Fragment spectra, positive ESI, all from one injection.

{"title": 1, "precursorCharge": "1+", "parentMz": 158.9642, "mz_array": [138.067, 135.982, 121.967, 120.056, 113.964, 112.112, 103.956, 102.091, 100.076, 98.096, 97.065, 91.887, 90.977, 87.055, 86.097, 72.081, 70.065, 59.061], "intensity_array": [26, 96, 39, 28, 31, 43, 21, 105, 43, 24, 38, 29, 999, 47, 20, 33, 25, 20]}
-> Reads as inorganic or metal-containing ion. This scan alone may not settle the call. Estimated probability 0.78. Eluted at 6.5 min.

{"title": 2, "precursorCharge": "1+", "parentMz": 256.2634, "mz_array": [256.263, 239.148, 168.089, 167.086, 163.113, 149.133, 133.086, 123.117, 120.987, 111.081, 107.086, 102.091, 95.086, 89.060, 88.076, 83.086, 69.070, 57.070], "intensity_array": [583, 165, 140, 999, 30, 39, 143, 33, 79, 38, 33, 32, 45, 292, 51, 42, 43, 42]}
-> Ion formula C16H34NO+; adduct and structure open. This scan alone may not settle the call. Some main peaks are unassigned, so the spectrum may be mixed. Eluted at 6.5 min.

{"title": 3, "precursorCharge": "1+", "parentMz": 101.0710, "mz_array": [101.071, 60.045, 59.061], "intensity_array": [73, 192, 999], "assignment": ["precursor", "C2H6NO+", "C2H7N2+"]}
-> Likely formula C4H8N2O ([M+H]+, ion C4H9N2O+). Estimated probability 0.80. Eluted at 6.6 min.
Chance of each structure for C4H8N2O [M+H]+: 0.19 N-(1-aminoethenyl)acetamide, C=C(N)NC(C)=O; 0.07 N-(methyliminomethyl)acetamide, CN=CNC(C)=O; 0.74 none of these

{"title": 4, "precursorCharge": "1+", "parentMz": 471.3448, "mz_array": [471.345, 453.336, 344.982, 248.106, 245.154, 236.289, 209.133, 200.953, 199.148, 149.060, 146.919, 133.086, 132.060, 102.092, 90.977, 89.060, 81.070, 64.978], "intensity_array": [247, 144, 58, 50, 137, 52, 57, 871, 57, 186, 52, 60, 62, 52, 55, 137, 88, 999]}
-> Low-mass fragments fit 133.086 C6H13O3+, 89.060 C4H9O2+, 81.070 C6H9+. Eluted at 6.6 min.

{"title": 5, "precursorCharge": "1+", "parentMz": 413.3779, "mz_array": [413.378, 345.238, 203.143, 190.131, 189.128, 175.112, 150.100, 149.096, 90.977, 89.060, 64.978, 57.070], "intensity_array": [36, 28, 71, 127, 856, 79, 100, 999, 36, 21, 31, 22], "assignment": ["precursor", "", "C14H19O+", "", "C13H17O+", "C12H15O+", "", "C10H13O+", "", "", "", ""]}
-> Tentatively alpha-Tocopherol, Cc1c(C)c2c(c(C)c1O)CCC(C)(CCCC(C)CCCC(C)CCCC(C)C)O2 or a related isomer (C29H50O2, [M+H-H2O]+). Estimated probability 0.61. Eluted at 6.6 min.
Chance of each structure: 0.61 alpha-Tocopherol, Cc1c(C)c2c(c(C)c1O)CCC(C)(CCCC(C)CCCC(C)CCCC(C)C)O2 as [M+H-H2O]+; 0.04 2,5,7,8-tetramethyl-2-(4,8,12-trimethyltridecyl)chromene, Cc1cc(C)c2c(c1C)OC(C)(CCCC(C)CCCC(C)CCCC(C)C)C=C2 as [M+H]+ (in silico); 0.03 2-hexadecyl-2,5,7,8-tetramethyl-3,4-dihydrochromen-6-ol, CCCCCCCCCCCCCCCCC1(C)CCc2c(C)c(O)c(C)c(C)c2O1 as [M+H-H2O]+; 0.03 Cc1cc(C)c2c(c1C)OC(C)(CCCC(C)CCCC(C)CCCC(C)C)C(O)C2 as [M+H-H2O]+; 0.03 Cc1c(C)c2c(c(C)c1O)CC(C)(CCCC(C)CCCC(C)CCCC(C)C)OC2 as [M+H-H2O]+; 0.26 none of these

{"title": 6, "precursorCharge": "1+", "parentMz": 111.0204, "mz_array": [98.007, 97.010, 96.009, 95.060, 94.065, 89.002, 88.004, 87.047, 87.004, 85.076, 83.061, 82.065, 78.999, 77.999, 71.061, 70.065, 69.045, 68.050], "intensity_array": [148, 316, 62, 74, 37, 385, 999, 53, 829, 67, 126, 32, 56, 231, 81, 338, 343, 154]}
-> Not annotated. Eluted at 6.6 min.

{"title": 7, "precursorCharge": "1+", "parentMz": 282.2792, "mz_array": [282.279, 247.242, 149.133, 135.117, 133.086, 121.101, 111.117, 109.101, 107.086, 97.101, 95.085, 89.060, 83.086, 81.070, 71.086, 69.070, 57.070, 55.055], "intensity_array": [749, 310, 237, 362, 276, 386, 260, 247, 299, 696, 469, 694, 782, 511, 427, 999, 675, 349], "assignment": ["precursor", "C18H31+", "C11H17+", "C10H15+", "", "C9H13+", "C8H15+", "C8H13+", "C8H11+", "C7H13+", "C7H11+", "", "C6H11+", "C6H9+", "C5H11+", "C5H9+", "C4H9+", "C4H7+"]}
-> Ion formula C18H36NO+; adduct and structure open. Estimated probability 1.00. Eluted at 6.6 min.

{"title": 8, "precursorCharge": "1+", "parentMz": 347.3157, "mz_array": [179.143, 173.118, 169.086, 151.097, 145.086, 133.086, 123.081, 113.060, 109.065, 101.060, 97.065, 89.060, 89.023, 81.070, 71.013, 67.055, 62.982, 57.070], "intensity_array": [169, 56, 53, 359, 203, 97, 57, 48, 51, 49, 55, 640, 999, 46, 139, 45, 55, 123], "assignment": ["C12H19O+", "C9H17O3+", "", "C6H15O4+", "C7H13O3+", "", "C8H11O+", "C6H9O2+", "C7H9O+", "C5H9O2+", "C6H9O+", "", "C3H5O3+", "C6H9+", "C3H3O2+", "C5H7+", "", "C4H9+"]}
-> Ion formula probably C20H43O4+. Estimated probability 0.64. Eluted at 6.7 min.
Chance of each structure for C20H42O4 [M+H]+: 0.39 2-[2-(2-tetradecoxyethoxy)ethoxy]ethanol, CCCCCCCCCCCCCCOCCOCCOCCO; 0.61 none of these

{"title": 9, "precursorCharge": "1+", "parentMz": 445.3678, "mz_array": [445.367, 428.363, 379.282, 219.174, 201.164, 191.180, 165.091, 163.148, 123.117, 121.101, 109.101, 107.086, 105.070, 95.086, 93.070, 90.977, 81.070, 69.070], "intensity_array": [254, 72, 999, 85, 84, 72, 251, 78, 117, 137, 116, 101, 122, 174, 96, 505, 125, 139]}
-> Ion formula probably C29H49O3+. This scan alone may not settle the call. Eluted at 6.7 min.

{"title": 10, "precursorCharge": "1+", "parentMz": 455.3517, "mz_array": [455.352, 439.357, 437.342, 421.347, 193.159, 187.148, 175.148, 173.133, 161.132, 135.117, 133.101, 121.102, 119.086, 109.102, 107.086, 95.086, 85.029, 69.070], "intensity_array": [999, 105, 93, 206, 54, 52, 76, 62, 49, 47, 59, 86, 45, 59, 46, 94, 52, 58], "assignment": ["precursor", "", "C30H45O2+", "", "C13H21O+", "C14H19+", "C13H19+", "C13H17+", "C12H17+", "C10H15+", "C10H13+", "C9H13+", "C9H11+", "C8H13+", "C8H11+", "C7H11+", "C4H5O2+", "C5H9+"]}
-> Ion formula C30H47O3+; adduct and structure open. Estimated probability 1.00. Eluted at 6.7 min.

{"title": 11, "precursorCharge": "1+", "parentMz": 483.3802, "mz_array": [483.381, 454.376, 453.371, 361.098, 355.426, 283.175, 237.966, 215.251, 177.113, 148.985, 133.086, 91.079, 90.063, 89.060, 85.101, 81.070, 71.086, 57.070], "intensity_array": [999, 45, 175, 27, 27, 55, 25, 25, 37, 28, 101, 25, 29, 240, 29, 32, 38, 59], "assignment": ["precursor", "", "C29H50NaO2+", "", "", "", "", "", "", "", "", "", "", "", "C6H13+", "C6H9+", "C5H11+", "C4H9+"]}
-> Ion formula probably C30H52NaO3+. This scan alone may not settle the call. Estimated probability 0.81. Eluted at 6.7 min.

{"title": 12, "precursorCharge": "1+", "parentMz": 579.3293, "mz_array": [449.193, 375.120, 319.058, 263.999, 262.995, 244.985, 237.052, 235.000, 219.005, 216.990, 180.990, 162.979, 152.995, 145.005, 133.086, 89.060, 73.029, 55.018], "intensity_array": [57, 65, 151, 99, 999, 179, 155, 513, 156, 102, 987, 159, 180, 71, 57, 122, 57, 64], "assignment": ["C20H34O9P+", "", "", "", "C8H8O8P+", "C8H6O7P+", "C8H14O6P+", "C7H8O7P+", "C7H8O6P+", "C7H6O6P+", "C4H6O6P+", "C4H4O5P+", "C3H6O5P+", "C5H6O3P+", "C6H13O3+", "C4H9O2+", "C3H5O2+", "C3H3O+"]}
-> Likely formula C28H51O10P ([M+H]+, ion C28H52O10P+). Estimated probability 0.86. Eluted at 6.7 min.
Chance of each structure for C28H51O10P [M+H]+: 0.18 CCCCOC(=O)CC(C(=O)OCCCC)P(=O)(OCCCC)C(CC(=O)OCCCC)C(=O)OCCCC (in silico); 0.82 none of these

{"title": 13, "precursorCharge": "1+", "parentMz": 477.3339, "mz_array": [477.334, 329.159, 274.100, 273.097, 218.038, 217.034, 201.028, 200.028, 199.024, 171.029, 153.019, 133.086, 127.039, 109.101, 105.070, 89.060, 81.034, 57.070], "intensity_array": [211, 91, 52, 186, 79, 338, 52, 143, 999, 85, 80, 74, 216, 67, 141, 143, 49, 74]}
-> Ion formula C30H46NaO3+; adduct and structure open. This ion alone may not settle the call. Some main peaks are unassigned, so the spectrum may be mixed. Eluted at 6.7 min.

{"title": 14, "precursorCharge": "1+", "parentMz": 654.3320, "mz_array": [637.307, 581.243, 525.182, 337.024, 221.138, 199.125, 177.112, 147.117, 133.086, 124.081, 102.068, 91.888, 89.060, 87.044, 80.055, 73.029, 58.042, 57.070], "intensity_array": [108, 152, 112, 181, 92, 107, 200, 169, 688, 168, 233, 82, 999, 288, 167, 335, 106, 178], "assignment": ["C33H51O8P2+", "C29H43O8P2+", "C25H35O8P2+", "C11H15O8P2+", "", "", "", "C11H15+", "", "", "", "", "", "C4H7O2+", "", "C3H5O2+", "", "C4H9+"]}
-> Likely formula C33H50O8P2 ([M+NH4]+, ion C33H54NO8P2+). This scan alone may not settle the call. Estimated probability 0.71. Eluted at 6.8 min.
Chance of each structure for C33H50O8P2 [M+NH4]+: 0.24 CC(C)(C)c1ccc(OP2(=O)OCC3(CO2)COP(=O)(Oc2ccc(C(C)(C)C)cc2C(C)(C)C)OC3)c(C(C)(C)C)c1; 0.76 none of these

{"title": 15, "precursorCharge": "1+", "parentMz": 297.2788, "mz_array": [184.889, 135.117, 109.101, 107.085, 97.101, 95.086, 90.977, 89.060, 87.044, 85.101, 83.086, 81.070, 80.948, 71.086, 69.070, 67.055, 57.070, 55.055], "intensity_array": [999, 77, 129, 61, 109, 169, 176, 72, 519, 64, 125, 125, 87, 119, 128, 98, 139, 85], "assignment": ["", "C10H15+", "C8H13+", "C8H11+", "C7H13+", "C7H11+", "", "", "C4H7O2+", "C6H13+", "C6H11+", "C6H9+", "", "C5H11+", "C5H9+", "C5H7+", "C4H9+", "C4H7+"]}
-> Likely formula C19H36O2 ([M+H]+, ion C19H37O2+). Estimated probability 0.87. Eluted at 6.8 min.

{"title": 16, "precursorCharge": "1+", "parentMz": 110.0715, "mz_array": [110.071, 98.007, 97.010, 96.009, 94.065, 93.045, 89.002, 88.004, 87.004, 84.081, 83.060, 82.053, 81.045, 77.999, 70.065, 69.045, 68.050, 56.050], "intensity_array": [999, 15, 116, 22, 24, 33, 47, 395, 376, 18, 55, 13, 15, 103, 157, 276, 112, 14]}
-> Ion formula C5H8N3+; adduct and structure open. This scan alone may not settle the call. Eluted at 6.9 min.

{"title": 17, "precursorCharge": "1+", "parentMz": 463.3781, "mz_array": [428.364, 427.356, 205.123, 191.107, 166.095, 165.091, 163.112, 158.964, 149.096, 149.060, 97.101, 90.977, 83.086, 81.070, 71.086, 69.070, 57.070, 55.055], "intensity_array": [60, 66, 102, 64, 154, 999, 76, 67, 101, 162, 72, 154, 89, 91, 59, 251, 104, 74], "assignment": ["", "", "C13H17O2+", "C12H15O2+", "", "C10H13O2+", "C11H15O+", "", "C10H13O+", "C9H9O2+", "C7H13+", "", "C6H11+", "C6H9+", "C5H11+", "C5H9+", "C4H9+", "C4H7+"]}
-> Tentatively Cc1c(C)c2c(c(C)c1O)CCC(C)(CCCC(C)CCCC(C)(O)CCCC(C)(C)O)O2 or a related isomer (C29H50O4, [M+H]+). Estimated probability 0.52. Eluted at 6.9 min.
Chance of each structure for C29H50O4 [M+H]+: 0.39 Cc1c(C)c2c(c(C)c1O)CCC(C)(CCCC(C)CCCC(C)(O)CCCC(C)(C)O)O2; 0.06 Cc1c(C)c2c(c(C)c1O)CCC(C)(CCCC(C)CC(O)CC(C)CCCC(C)(C)O)O2; 0.55 none of these

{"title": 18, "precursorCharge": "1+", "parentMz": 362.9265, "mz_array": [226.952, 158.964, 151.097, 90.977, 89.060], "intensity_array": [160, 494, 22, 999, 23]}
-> Reads as salt cluster ion (C5H5O10Na6+). Estimated probability 0.94. Eluted at 6.9 min.

{"title": 19, "precursorCharge": "1+", "parentMz": 469.3285, "mz_array": [469.328, 447.437, 401.302, 382.151, 193.123, 188.040, 187.037, 143.939, 133.086, 119.086, 105.070, 93.070, 91.889, 89.060, 85.101, 83.086, 83.049, 57.070], "intensity_array": [207, 48, 102, 49, 54, 69, 999, 51, 100, 72, 100, 51, 71, 107, 46, 58, 108, 82], "assignment": ["precursor", "", "", "", "C12H17O2+", "", "C9H8NaO3+", "", "", "C9H11+", "C8H9+", "C7H9+", "", "", "C6H13+", "C6H11+", "C5H7O+", "C4H9+"]}
-> Ion formula probably C28H46NaO4+. This ion alone may not settle the call. Estimated probability 0.57. Eluted at 7.0 min.

{"title": 20, "precursorCharge": "1+", "parentMz": 148.0872, "mz_array": [148.087, 125.071, 124.968, 124.962, 123.965, 122.071, 109.076, 108.068, 108.056, 107.061, 106.957, 106.040, 105.954, 105.034, 80.948, 67.029, 66.034, 64.928], "intensity_array": [575, 34, 249, 33, 323, 92, 82, 218, 67, 250, 86, 29, 76, 51, 37, 999, 138, 108], "assignment": ["precursor", "", "", "", "", "C6H8N3+", "C6H9N2+", "C6H8N2+•", "C5H6N3+", "C6H7N2+", "", "", "", "", "", "C3H3N2+", "C4H4N+", ""]}
-> Ion formula probably C8H10N3+. Estimated probability 0.88. Eluted at 7.0 min.
Chance of each structure for C8H9N3 [M+H]+: 0.11 5,7-dimethylimidazo[1,2-a]pyrimidine, Cc1cc(C)n2ccnc2n1; 0.89 none of these

{"title": 21, "precursorCharge": "1+", "parentMz": 422.3840, "mz_array": [405.353, 195.123, 180.990, 135.117, 133.086, 121.102, 117.091, 109.101, 99.117, 95.086, 90.977, 89.060, 85.101, 71.086, 69.070, 59.050, 58.074, 57.070], "intensity_array": [153, 141, 186, 91, 230, 102, 101, 98, 103, 159, 110, 532, 657, 999, 94, 383, 104, 885], "assignment": ["", "C8H19O5+", "", "C10H15+", "", "C9H13+", "C6H13O2+", "C8H13+", "C7H15+", "C7H11+", "", "", "C6H13+", "C5H11+", "C5H9+", "C3H7O+", "", "C4H9+"]}
-> Tentatively 2-[2-[2-(2-pentadecoxyethoxy)ethoxy]ethoxy]ethanol, CCCCCCCCCCCCCCCOCCOCCOCCOCCO or a related isomer (C23H48O5, [M+NH4]+). Estimated probability 0.52. Eluted at 7.0 min.
Chance of each structure for C23H48O5 [M+NH4]+: 0.38 2-[2-[2-(2-pentadecoxyethoxy)ethoxy]ethoxy]ethanol, CCCCCCCCCCCCCCCOCCOCCOCCOCCO; 0.62 none of these

{"title": 22, "precursorCharge": "1+", "parentMz": 101.0710, "mz_array": [101.071, 60.045, 59.061, 58.066, 56.050], "intensity_array": [80, 129, 999, 23, 27], "assignment": ["precursor", "C2H6NO+", "C2H7N2+", "", ""]}
-> Likely formula C4H8N2O ([M+H]+, ion C4H9N2O+). Estimated probability 0.82. Eluted at 7.0 min.
Chance of each structure for C4H8N2O [M+H]+: 0.20 N-(1-aminoethylidene)acetamide, CC(=O)N=C(C)N; 0.05 N-(methyliminomethyl)acetamide, CN=CNC(C)=O; 0.75 none of these

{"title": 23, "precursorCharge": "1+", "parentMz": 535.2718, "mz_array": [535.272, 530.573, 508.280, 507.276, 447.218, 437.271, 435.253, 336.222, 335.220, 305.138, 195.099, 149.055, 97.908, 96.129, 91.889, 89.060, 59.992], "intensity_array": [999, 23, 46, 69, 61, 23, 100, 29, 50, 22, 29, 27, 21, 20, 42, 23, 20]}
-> Mass differences fit CO to 507.276. Low-mass fragments fit 89.060 C4H9O2+. Often a marker: 89.060 (polyethylene glycol unit); isomers are possible. Eluted at 7.1 min.

{"title": 24, "precursorCharge": "1+", "parentMz": 523.3621, "mz_array": [523.362, 505.459, 504.457, 413.201, 314.278, 313.274, 267.120, 245.138, 212.098, 211.094, 97.101, 95.086, 89.060, 85.101, 83.086, 81.070, 71.086, 57.070], "intensity_array": [999, 16, 43, 12, 28, 112, 112, 16, 32, 322, 15, 28, 15, 15, 28, 18, 35, 44], "assignment": ["precursor", "", "", "", "", "C19H37O3+", "C12H20NaO5+", "C12H21O5+", "", "C9H16NaO4+", "C7H13+", "C7H11+", "", "C6H13+", "C6H11+", "C6H9+", "C5H11+", "C4H9+"]}
-> Ion formula probably C28H52NaO7+. Eluted at 7.1 min.

{"title": 25, "precursorCharge": "1+", "parentMz": 378.3578, "mz_array": [339.183, 227.237, 189.006, 174.990, 170.995, 151.097, 133.086, 117.091, 99.117, 91.889, 89.060, 85.101, 72.089, 71.086, 69.070, 59.050, 58.074, 57.070], "intensity_array": [47, 51, 64, 45, 44, 64, 42, 113, 83, 55, 96, 540, 47, 845, 49, 390, 41, 999], "assignment": ["", "", "", "", "", "C6H15O4+", "", "C6H13O2+", "C7H15+", "", "", "C6H13+", "", "C5H11+", "C5H9+", "C3H7O+", "", "C4H9+"]}
-> Tentatively 1-[1-(1-dodecoxypropan-2-yloxy)propan-2-yloxy]propan-2-ol, CCCCCCCCCCCCOCC(C)OCC(C)OCC(C)O or a related isomer (C21H44O4, [M+NH4]+). Class: Organooxygen compounds. Estimated probability 0.68. Eluted at 7.1 min.
Chance of each structure for C21H44O4 [M+NH4]+: 0.68 1-[1-(1-dodecoxypropan-2-yloxy)propan-2-yloxy]propan-2-ol, CCCCCCCCCCCCOCC(C)OCC(C)OCC(C)O; 0.08 2-[2-(2-dodecoxypropoxy)propoxy]propan-1-ol, CCCCCCCCCCCCOC(C)COC(C)COC(C)CO; 0.24 none of these

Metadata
Organism: Homo sapiens
Mass spectrometer: Q Exactive
Study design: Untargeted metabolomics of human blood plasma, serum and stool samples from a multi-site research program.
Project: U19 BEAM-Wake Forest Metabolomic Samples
